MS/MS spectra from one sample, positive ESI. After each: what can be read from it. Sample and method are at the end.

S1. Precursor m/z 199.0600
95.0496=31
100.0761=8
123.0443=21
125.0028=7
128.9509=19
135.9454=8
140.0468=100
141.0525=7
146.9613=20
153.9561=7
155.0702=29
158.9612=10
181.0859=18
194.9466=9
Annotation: Tentatively Syringic acid, COc1cc(C(=O)O)cc(OC)c1O or a related isomer (C9H10O5, [M+H]+). Retention 1.1 min.
Assigned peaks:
95.0496 C6H7O+
123.0443 C7H7O2+ (loss of C2H4O3)
140.0468 C7H8O3+•
155.0702 C8H11O3+ (loss of CO2)
Chance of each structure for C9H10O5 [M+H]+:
Syringic acid, COc1cc(C(=O)O)cc(OC)c1O, p=24%
3-Hydroxy-4,5-dimethoxybenzoic acid, COc1cc(C(=O)O)cc(O)c1OC, p=18%
not listed, p=58%

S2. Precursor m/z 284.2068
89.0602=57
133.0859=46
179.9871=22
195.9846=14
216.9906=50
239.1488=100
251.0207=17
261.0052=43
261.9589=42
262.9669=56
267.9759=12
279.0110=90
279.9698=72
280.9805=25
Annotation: C12H30NO6+; most likely C12H26O6 as [M+NH4]+. No structure assigned. Much of the strong signal is not assigned to this ion. Retention 1.1 min.

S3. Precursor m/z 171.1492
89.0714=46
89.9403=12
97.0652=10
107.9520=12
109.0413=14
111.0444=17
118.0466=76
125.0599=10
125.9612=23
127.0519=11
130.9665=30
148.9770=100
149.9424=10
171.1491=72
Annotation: Tentative composition C9H19N2O+. This scan alone may not settle the call. Much of the strong signal is not assigned to this ion. Retention 1.0 min.

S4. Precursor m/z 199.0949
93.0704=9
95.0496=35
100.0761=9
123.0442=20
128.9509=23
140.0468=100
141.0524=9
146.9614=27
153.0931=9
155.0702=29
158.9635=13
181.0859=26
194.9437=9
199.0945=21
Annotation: Tentative composition C8H16NaO4+. Another ion of the same compound would help confirm this. Much of the strong signal is not assigned to this ion. Retention 1.1 min.

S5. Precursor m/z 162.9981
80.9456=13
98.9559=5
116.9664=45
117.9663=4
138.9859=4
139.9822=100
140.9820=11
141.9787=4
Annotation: Likely inorganic or metal-containing ion. Retention 1.1 min.

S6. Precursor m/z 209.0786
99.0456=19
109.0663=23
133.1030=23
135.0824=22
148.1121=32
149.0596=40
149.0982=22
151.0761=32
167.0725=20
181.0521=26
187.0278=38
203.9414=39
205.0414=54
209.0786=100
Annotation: Tentative composition C9H14NaO4+. This scan alone may not settle the call. Much of the strong signal is not assigned to this ion. Retention 1.0 min.

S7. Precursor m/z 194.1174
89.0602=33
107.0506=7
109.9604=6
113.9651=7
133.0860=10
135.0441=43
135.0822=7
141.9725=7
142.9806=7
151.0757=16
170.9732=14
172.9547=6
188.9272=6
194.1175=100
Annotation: Composition C11H16NO2+; not identified further. Retention 1.1 min.

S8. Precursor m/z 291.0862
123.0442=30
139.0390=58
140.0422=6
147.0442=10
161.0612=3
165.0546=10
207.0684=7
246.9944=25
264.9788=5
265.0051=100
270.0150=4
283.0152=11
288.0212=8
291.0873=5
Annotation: [M+H]+ of C15H14O6, probably epicatechin, Oc1cc(O)c2c(c1)OC(c1ccc(O)c(O)c1)C(O)C2. Much of the strong signal is not assigned to this ion. Retention 1.0 min.

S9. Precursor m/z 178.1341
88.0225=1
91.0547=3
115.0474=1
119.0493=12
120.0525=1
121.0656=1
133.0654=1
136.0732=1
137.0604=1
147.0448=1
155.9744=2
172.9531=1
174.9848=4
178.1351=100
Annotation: Tentative composition C10H16N3+. The call may need more than this one scan. Retention 1.1 min.

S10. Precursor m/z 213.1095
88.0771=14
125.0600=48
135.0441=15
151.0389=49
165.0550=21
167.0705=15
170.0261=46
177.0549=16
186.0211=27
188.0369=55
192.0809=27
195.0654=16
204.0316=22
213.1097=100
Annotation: Tentative composition C9H18NaO4+. The call may need more than this one scan. Much of the strong signal is not assigned to this ion. Retention 1.1 min.

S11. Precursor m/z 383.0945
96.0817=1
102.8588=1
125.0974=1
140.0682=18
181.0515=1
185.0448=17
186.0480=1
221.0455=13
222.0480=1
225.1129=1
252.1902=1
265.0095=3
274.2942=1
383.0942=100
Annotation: Composition C15H20NaO10+; not identified further. Retention 1.0 min.
Assigned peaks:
185.0448 C8H9O5+
221.0455 C11H9O5+
225.1129 C12H17O4+
383.0942 C15H20NaO10+ precursor

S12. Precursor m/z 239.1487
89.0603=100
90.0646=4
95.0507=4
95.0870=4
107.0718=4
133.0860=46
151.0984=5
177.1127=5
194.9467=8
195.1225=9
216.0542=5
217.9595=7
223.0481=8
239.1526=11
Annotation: Tentatively pentaethylene glycol, OCCOCCOCCOCCOCCO (C10H22O6, [M+H]+). Likely class: Organooxygen compounds. Retention 1.0 min.
Assigned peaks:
89.0603 C4H9O2+
133.0860 C6H13O3+
177.1127 C8H17O4+ (loss of C2H6O2)
195.1225 C8H19O5+ (loss of C2H4O)
Chance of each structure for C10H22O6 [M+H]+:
pentaethylene glycol, OCCOCCOCCOCCOCCO, p=52%
not listed, p=48%

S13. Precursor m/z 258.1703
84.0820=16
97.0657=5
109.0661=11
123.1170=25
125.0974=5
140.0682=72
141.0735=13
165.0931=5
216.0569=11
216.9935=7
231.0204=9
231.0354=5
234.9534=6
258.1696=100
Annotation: Tentative composition C13H24NO4+. This scan alone may not settle the call. Retention 1.1 min.

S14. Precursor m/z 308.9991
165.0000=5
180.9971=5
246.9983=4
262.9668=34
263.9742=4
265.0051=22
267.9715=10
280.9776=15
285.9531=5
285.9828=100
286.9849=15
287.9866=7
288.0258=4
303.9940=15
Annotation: Reads as iron adduct ion (FeC11H13N2O3S+). Retention 1.0 min.

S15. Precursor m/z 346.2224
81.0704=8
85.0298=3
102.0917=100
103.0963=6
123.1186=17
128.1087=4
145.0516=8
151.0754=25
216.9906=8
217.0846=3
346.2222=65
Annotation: C17H32NO6+; most likely C17H31NO6 as [M+H]+. No structure assigned. This scan alone may not settle the call. Retention 1.0 min.
Assigned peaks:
81.0704 C6H9+
102.0917 C5H12NO+
151.0754 C9H11O2+
346.2222 C17H32NO6+ precursor
Chance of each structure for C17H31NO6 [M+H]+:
CC1(C)CC(OC(=O)CCC(=O)OCCO)CC(C)(C)N1CCO (in silico), p=14%
CC1(C)CC(OCCOC(=O)CCC(=O)O)CC(C)(C)N1CCO (in silico), p=5%
not listed, p=81%

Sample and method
Listed for the study as a whole: Homo sapiens, environmental samples
Instrument: Orbitrap (Q-Exactive)
Preparation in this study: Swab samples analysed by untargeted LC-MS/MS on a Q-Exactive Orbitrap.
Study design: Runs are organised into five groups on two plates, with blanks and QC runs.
Material: swab
